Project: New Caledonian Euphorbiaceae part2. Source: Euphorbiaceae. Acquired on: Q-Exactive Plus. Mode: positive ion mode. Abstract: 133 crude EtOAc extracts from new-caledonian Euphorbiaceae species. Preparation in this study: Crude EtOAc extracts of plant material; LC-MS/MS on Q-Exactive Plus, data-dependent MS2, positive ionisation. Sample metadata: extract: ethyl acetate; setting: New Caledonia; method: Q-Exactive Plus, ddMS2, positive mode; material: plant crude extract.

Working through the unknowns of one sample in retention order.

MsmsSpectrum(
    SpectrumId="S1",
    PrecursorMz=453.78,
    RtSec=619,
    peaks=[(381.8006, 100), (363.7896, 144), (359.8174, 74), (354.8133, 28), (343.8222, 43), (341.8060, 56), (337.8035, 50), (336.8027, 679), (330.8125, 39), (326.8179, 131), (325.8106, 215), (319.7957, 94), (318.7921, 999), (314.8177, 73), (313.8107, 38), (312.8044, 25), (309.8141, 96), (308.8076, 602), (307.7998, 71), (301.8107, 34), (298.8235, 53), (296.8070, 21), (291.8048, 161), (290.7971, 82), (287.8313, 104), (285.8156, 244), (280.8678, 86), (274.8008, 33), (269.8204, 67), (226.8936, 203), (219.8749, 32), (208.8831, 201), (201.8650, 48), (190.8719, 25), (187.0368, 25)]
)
Reads as inorganic or metal-containing ion.

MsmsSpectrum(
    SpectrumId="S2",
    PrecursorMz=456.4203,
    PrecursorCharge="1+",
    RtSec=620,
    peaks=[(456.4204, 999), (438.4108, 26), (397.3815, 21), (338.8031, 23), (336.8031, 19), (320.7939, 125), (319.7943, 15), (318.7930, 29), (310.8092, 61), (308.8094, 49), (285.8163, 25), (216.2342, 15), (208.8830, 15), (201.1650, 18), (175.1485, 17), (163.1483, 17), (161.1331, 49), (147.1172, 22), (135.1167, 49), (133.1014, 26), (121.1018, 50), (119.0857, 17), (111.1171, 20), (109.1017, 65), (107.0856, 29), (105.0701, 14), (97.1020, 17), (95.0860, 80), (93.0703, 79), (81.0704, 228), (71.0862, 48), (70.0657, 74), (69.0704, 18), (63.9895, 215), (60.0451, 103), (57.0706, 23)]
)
Small ions: 163.1483 C12H19+, 161.1331 C12H17+, 147.1172 C11H15+, 135.1167 C10H15+, 119.0857 C9H11+, 111.1171 C8H15+, 109.1017 C8H13+, 107.0856 C8H11+, 105.0701 C8H9+, 95.0860 C7H11+, 93.0703 C7H9+, 81.0704 C6H9+, 70.0657 C4H8N+, 69.0704 C5H9+. Possible markers: 70.0657 (proline immonium).

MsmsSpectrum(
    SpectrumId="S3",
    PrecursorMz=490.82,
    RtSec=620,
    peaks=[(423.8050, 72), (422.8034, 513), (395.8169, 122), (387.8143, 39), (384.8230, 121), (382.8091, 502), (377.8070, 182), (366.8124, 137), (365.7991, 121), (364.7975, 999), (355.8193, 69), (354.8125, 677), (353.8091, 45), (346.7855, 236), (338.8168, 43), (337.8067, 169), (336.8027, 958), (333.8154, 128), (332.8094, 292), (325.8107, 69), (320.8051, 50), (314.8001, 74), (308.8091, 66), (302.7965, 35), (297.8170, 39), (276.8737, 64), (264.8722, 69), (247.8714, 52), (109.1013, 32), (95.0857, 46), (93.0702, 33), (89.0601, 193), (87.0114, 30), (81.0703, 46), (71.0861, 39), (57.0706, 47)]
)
Reads as inorganic or metal-containing ion.

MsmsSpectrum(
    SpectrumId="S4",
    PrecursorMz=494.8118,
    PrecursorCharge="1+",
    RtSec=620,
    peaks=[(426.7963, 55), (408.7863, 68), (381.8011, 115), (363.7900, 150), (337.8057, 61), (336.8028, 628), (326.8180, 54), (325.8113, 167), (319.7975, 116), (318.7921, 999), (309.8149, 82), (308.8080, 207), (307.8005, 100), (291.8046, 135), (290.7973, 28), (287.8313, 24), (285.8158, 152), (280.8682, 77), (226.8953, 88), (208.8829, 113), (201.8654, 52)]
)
Reads as inorganic or metal-containing ion.

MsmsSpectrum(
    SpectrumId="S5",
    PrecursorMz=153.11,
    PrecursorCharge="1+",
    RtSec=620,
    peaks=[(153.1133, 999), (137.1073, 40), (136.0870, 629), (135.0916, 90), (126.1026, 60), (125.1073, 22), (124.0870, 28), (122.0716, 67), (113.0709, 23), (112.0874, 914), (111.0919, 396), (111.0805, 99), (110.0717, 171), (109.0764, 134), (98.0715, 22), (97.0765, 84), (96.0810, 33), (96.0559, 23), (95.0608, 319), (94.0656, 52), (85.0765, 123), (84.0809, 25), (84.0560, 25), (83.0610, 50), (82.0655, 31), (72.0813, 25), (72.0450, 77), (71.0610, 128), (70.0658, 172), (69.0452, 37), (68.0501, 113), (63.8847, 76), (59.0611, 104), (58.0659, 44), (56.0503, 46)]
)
Small ions: 85.0765 C4H9N2+, 71.0610 C3H7N2+.

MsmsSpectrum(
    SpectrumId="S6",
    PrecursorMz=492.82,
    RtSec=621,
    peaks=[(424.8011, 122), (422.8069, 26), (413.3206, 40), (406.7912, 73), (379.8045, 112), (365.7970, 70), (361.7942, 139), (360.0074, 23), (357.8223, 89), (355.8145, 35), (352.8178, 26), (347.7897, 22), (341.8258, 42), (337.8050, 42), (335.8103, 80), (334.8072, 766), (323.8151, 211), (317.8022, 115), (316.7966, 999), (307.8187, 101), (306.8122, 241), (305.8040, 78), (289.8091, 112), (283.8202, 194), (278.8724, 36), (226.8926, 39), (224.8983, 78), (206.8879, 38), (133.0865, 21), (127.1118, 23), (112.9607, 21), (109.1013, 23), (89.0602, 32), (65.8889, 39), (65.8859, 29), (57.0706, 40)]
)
Reads as inorganic or metal-containing ion.

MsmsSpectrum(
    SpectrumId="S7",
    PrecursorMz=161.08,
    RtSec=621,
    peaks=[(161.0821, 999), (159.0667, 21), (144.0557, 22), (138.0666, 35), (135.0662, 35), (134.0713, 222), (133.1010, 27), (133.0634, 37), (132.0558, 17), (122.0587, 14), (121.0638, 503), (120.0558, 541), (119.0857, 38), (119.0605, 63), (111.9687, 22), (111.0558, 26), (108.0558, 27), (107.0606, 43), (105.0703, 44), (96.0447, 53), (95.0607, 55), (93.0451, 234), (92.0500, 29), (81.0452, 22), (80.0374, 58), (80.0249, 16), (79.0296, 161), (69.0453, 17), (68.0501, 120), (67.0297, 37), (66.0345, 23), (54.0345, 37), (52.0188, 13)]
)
Small ions: 108.0558 C5H6N3+, 107.0606 C6H7N2+, 96.0447 C5H6NO+, 95.0607 C5H7N2+, 93.0451 C5H5N2+, 92.0500 C6H6N+, 79.0296 C4H3N2+, 68.0501 C4H6N+.

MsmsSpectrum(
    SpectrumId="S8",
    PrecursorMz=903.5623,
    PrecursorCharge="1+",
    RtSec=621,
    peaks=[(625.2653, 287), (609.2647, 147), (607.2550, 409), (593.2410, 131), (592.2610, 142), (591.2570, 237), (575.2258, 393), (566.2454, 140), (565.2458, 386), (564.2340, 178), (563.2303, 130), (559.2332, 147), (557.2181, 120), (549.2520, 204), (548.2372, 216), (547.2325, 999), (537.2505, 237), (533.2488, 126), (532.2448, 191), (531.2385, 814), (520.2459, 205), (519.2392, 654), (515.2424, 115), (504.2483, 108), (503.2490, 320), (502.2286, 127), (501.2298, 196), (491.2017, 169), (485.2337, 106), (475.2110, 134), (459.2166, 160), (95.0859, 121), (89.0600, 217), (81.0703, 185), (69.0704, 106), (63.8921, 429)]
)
Small ions: 95.0859 C7H11+, 89.0600 C4H9O2+, 81.0703 C6H9+, 69.0704 C5H9+. Possible markers: 89.0600 (polyethylene glycol unit).

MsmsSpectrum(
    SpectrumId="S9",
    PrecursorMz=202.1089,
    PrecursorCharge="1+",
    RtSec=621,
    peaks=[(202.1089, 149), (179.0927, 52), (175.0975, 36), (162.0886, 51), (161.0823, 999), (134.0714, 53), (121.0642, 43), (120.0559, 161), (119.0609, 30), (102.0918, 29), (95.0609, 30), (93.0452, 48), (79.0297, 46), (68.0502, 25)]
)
Small ions: 161.0823 C8H9N4+, 134.0714 C7H8N3+, 120.0559 C6H6N3+.

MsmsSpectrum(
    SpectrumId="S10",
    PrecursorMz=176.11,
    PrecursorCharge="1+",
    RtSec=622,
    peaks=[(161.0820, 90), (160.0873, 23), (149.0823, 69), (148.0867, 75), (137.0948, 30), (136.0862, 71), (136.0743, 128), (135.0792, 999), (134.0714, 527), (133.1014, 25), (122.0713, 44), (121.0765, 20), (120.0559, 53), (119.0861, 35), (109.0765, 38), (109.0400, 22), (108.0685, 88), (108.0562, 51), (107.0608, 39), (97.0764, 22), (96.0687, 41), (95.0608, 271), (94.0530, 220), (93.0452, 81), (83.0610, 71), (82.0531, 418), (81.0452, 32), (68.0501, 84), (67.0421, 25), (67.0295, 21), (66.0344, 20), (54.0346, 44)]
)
No confident match or formula.

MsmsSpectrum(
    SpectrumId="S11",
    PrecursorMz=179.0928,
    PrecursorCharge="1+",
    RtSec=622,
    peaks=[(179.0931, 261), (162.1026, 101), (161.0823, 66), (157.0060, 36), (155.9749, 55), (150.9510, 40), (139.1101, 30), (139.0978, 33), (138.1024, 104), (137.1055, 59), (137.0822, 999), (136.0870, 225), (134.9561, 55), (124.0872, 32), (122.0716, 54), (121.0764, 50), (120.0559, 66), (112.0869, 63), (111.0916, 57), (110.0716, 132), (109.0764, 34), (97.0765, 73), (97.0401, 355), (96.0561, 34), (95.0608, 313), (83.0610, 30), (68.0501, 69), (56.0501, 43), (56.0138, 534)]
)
Small ions: 161.0823 C8H9N4+, 137.0822 C6H9N4+, 136.0870 C7H10N3+, 122.0716 C6H8N3+, 121.0764 C7H9N2+, 120.0559 C6H6N3+, 112.0869 C5H10N3+, 111.0916 C6H11N2+, 110.0716 C5H8N3+, 97.0765 C5H9N2+, 97.0401 C4H5N2O+, 95.0608 C5H7N2+, 68.0501 C4H6N+.

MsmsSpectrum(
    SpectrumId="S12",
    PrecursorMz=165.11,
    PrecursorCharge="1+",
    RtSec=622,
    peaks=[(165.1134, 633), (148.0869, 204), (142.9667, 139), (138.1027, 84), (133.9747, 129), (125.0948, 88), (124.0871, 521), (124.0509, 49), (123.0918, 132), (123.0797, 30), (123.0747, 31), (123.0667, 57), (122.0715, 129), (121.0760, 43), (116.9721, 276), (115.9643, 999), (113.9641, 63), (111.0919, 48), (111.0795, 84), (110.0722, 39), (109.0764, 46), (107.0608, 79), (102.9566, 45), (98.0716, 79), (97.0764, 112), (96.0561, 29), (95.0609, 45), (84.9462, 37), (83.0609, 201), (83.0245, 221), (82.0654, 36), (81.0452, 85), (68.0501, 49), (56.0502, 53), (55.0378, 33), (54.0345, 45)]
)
Small ions: 98.0716 C4H8N3+, 97.0764 C5H9N2+, 83.0609 C4H7N2+.

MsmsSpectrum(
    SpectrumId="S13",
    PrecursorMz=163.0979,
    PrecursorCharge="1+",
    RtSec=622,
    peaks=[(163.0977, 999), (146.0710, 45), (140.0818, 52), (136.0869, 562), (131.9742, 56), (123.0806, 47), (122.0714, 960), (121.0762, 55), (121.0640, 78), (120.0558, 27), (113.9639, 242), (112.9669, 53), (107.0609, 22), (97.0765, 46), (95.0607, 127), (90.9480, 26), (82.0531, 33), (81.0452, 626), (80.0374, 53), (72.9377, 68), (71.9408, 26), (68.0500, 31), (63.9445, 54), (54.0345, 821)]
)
Small ions: 136.0869 C7H10N3+, 122.0714 C6H8N3+, 121.0762 C7H9N2+, 95.0607 C5H7N2+, 81.0452 C4H5N2+.

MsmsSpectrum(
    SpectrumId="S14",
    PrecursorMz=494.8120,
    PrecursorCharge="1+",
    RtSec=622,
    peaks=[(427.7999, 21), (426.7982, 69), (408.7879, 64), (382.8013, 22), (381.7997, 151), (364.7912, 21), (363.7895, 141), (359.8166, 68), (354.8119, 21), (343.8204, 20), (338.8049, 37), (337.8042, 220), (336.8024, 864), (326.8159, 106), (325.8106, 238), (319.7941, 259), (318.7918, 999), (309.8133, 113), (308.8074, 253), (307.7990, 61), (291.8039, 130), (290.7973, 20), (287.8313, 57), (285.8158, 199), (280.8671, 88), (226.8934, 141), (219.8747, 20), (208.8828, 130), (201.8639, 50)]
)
Reads as inorganic or metal-containing ion.

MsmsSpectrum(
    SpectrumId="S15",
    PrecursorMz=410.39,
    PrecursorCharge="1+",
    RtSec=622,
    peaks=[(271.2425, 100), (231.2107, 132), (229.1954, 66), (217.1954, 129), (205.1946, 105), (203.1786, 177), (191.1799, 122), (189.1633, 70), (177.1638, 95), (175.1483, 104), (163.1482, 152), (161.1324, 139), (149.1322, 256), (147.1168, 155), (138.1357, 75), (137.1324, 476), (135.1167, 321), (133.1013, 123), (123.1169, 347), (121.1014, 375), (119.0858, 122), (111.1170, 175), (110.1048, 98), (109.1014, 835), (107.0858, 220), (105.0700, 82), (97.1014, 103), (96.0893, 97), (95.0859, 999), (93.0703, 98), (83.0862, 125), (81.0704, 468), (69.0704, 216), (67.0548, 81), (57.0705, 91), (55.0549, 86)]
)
Small ions: 163.1482 C12H19+, 161.1324 C12H17+, 149.1322 C11H17+, 147.1168 C11H15+, 137.1324 C10H17+, 135.1167 C10H15+, 123.1169 C9H15+, 119.0858 C9H11+, 111.1170 C8H15+, 109.1014 C8H13+, 107.0858 C8H11+, 105.0700 C8H9+, 97.1014 C7H13+, 95.0859 C7H11+, 93.0703 C7H9+, 81.0704 C6H9+, 69.0704 C5H9+, 67.0548 C5H7+.

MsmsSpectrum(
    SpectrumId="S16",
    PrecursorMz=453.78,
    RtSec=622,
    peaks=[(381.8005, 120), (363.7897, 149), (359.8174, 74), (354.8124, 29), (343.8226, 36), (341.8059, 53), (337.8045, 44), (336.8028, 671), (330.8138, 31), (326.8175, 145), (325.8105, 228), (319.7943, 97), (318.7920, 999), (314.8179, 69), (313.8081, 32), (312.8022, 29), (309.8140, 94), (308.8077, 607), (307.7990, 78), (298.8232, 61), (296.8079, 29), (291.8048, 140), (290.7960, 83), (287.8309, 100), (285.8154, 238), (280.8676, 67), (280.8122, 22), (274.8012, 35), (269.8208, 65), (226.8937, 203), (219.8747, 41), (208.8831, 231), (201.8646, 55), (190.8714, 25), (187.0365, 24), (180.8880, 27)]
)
Reads as inorganic or metal-containing ion.
